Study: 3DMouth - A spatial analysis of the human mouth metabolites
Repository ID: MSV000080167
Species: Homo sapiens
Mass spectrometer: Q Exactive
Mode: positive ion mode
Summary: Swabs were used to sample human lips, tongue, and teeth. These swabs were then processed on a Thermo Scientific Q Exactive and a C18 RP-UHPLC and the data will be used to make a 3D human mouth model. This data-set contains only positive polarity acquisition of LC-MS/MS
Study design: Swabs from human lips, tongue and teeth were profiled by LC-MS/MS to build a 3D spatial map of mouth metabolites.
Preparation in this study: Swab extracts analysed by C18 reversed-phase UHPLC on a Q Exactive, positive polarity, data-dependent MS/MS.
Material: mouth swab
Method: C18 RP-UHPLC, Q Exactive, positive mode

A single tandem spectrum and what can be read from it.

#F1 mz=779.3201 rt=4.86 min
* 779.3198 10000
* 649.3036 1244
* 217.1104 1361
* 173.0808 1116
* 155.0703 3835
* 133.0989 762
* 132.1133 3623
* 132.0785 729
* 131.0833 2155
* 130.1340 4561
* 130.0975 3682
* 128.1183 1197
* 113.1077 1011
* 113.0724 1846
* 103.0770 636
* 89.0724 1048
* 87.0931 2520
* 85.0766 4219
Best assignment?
Low-mass fragments fit 130.1340 C6H16N3+, 130.0975 C5H12N3O+, 85.0766 C4H9N2+.
